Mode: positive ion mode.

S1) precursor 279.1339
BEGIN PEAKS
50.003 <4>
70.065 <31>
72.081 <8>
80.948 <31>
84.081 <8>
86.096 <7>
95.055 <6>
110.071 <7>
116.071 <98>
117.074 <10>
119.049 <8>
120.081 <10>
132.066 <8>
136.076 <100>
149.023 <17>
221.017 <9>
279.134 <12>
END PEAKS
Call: [M+H]+ of C14H18N2O4; probably tyrosyl-proline, NC(Cc1ccc(O)cc1)C(=O)N1CCCC1C(=O)O or a near isomer. Likely class: Carboxylic acids and derivatives. (p = 0.76). Retention time: 0.7 min.
Possible structures for C14H18N2O4 [M+H]+ (probability): tyrosyl-proline, NC(Cc1ccc(O)cc1)C(=O)N1CCCC1C(=O)O (76%) | other (24%)
Peaks: m/z 279.134 C14H19N2O4+ (precursor) | m/z 149.023 C8H5O3+ | m/z 136.076 C8H10NO+ | m/z 132.066 C5H10NO3+ | m/z 120.081 C8H10N+ | m/z 119.049 C8H7O+ | m/z 116.071 C5H10NO2+ | m/z 86.096 C5H12N+ | m/z 84.081 C5H10N+ | m/z 72.081 C4H10N+ | m/z 70.065 C4H8N+ | m/z 50.003 C3N+

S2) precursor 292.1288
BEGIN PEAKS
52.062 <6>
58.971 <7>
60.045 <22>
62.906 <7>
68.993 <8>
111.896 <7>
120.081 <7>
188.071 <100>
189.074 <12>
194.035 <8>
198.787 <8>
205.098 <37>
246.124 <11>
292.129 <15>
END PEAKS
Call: [M+H]+ of C14H17N3O4; probably NC(CO)C(=O)NC(Cc1c[nH]c2ccccc12)C(=O)O or a near isomer. Likely class: Carboxylic acids and derivatives. (p = 0.71). Retention time: 1.8 min.
Possible structures for C14H17N3O4 [M+H]+ (probability): NC(CO)C(=O)NC(Cc1c[nH]c2ccccc12)C(=O)O (71%) | other (29%)
Peaks: m/z 292.129 C14H18N3O4+ (precursor) | m/z 246.124 C13H16N3O2+ (loss of CH2O2) | m/z 205.098 C11H13N2O2+ (loss of C3H5NO2) | m/z 188.071 C11H10NO2+ | m/z 120.081 C8H10N+ | m/z 60.045 C2H6NO+

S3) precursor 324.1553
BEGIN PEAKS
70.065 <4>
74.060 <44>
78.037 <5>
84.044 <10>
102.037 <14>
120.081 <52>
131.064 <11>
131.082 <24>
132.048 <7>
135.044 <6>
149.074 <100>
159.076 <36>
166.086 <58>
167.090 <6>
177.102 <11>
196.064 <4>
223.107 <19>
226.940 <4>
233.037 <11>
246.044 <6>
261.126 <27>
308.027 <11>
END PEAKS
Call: Ion formula C15H22N3O5+; adduct and structure open. Likely class: Polypeptides. A better scan would help confirm this. (p = 0.98). Retention time: 1.6 min.
Peaks: m/z 223.107 C11H15N2O3+ | m/z 177.102 C10H13N2O+ | m/z 166.086 C9H12NO2+ | m/z 159.076 C6H11N2O3+ | m/z 135.044 C8H7O2+ | m/z 131.082 C5H11N2O2+ | m/z 120.081 C8H10N+ | m/z 84.044 C4H6NO+ | m/z 74.060 C3H8NO+ | m/z 70.065 C4H8N+

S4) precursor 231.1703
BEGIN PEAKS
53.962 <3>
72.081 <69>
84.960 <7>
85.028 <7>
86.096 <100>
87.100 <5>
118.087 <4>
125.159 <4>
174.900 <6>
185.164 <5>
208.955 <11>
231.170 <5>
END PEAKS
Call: C11H23N2O3+; most likely C11H22N2O3 as [M+H]+. No structure assigned. Likely class: Carboxylic acids and derivatives. (p = 0.96). Retention time: 0.9 min.
Possible structures for C11H22N2O3 [M+H]+ (probability): Valylleucine, CC(C)CC(NC(=O)C(N)C(C)C)C(=O)O (18%) | ValylIsoleucine, CCC(C)C(NC(=O)C(N)C(C)C)C(=O)O (8%) | other (74%)
Peaks: m/z 231.170 C11H23N2O3+ (precursor) | m/z 185.164 C10H21N2O+ (loss of CH2O2) | m/z 118.087 C5H12NO2+ | m/z 86.096 C5H12N+ | m/z 85.028 C4H5O2+ | m/z 72.081 C4H10N+

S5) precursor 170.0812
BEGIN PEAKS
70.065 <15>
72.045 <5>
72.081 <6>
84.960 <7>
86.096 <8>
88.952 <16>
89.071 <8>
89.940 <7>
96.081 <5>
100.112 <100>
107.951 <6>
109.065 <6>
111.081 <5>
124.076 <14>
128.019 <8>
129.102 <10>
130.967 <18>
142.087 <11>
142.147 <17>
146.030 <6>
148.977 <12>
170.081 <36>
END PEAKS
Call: Best ion formula, uncertain: C8H12NO3+. The call may need more than this one scan. Much of the strong signal is not assigned to this ion. Retention time: 0.7 min.

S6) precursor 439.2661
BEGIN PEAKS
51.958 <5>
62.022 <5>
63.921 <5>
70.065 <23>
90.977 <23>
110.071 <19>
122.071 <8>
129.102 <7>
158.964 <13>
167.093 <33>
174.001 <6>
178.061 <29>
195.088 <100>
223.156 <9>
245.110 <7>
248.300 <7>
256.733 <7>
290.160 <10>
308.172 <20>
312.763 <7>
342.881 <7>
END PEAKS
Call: C20H35N6O5+; most likely C20H34N6O5 as [M+H]+. No structure assigned. Likely class: Polypeptides. A better scan would help confirm this. (p = 0.92). Retention time: 2.0 min.
Peaks: m/z 308.172 C14H22N5O3+ | m/z 223.156 C11H19N4O+ | m/z 195.088 C8H11N4O2+ | m/z 178.061 C8H8N3O2+ | m/z 167.093 C7H11N4O+ | m/z 129.102 C6H13N2O+ | m/z 122.071 C6H8N3+ | m/z 110.071 C5H8N3+ | m/z 70.065 C4H8N+

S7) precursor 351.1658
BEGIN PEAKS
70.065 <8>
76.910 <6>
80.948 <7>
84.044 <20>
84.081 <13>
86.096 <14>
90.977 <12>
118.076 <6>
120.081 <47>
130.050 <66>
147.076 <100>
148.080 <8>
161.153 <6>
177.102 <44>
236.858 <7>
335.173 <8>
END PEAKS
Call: [M+H]+ of C16H22N4O5; probably Gly-Phe-Gln, NCC(=O)NC(Cc1ccccc1)C(=O)NC(CCC(N)=O)C(=O)O or a near isomer. Likely class: Carboxylic acids and derivatives. (p = 0.74). Retention time: 0.6 min.
Possible structures for C16H22N4O5 [M+H]+ (probability): Gly-Phe-Gln, NCC(=O)NC(Cc1ccccc1)C(=O)NC(CCC(N)=O)C(=O)O (74%) | other (26%)
Peaks: m/z 177.102 C10H13N2O+ | m/z 147.076 C5H11N2O3+ | m/z 130.050 C5H8NO3+ | m/z 120.081 C8H10N+ | m/z 86.096 C5H12N+ | m/z 84.081 C5H10N+ | m/z 84.044 C4H6NO+ | m/z 70.065 C4H8N+

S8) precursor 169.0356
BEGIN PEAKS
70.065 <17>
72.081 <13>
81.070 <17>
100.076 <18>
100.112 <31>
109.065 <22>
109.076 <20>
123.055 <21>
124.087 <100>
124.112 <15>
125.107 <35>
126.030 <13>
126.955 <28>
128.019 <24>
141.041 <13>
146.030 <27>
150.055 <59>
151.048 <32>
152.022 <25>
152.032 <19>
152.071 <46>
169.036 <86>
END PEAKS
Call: Best ion formula, uncertain: C5H5N4O3+. A better scan would help confirm this. Much of the strong signal is not assigned to this ion. Retention time: 0.3 min.

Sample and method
Species: Mus sp.
Mass spectrometer: Q Exactive
Run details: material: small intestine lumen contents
Data set: Mice GI lumen contents
Keywords: Metabolomics, Mice, Mice GI contents
Repository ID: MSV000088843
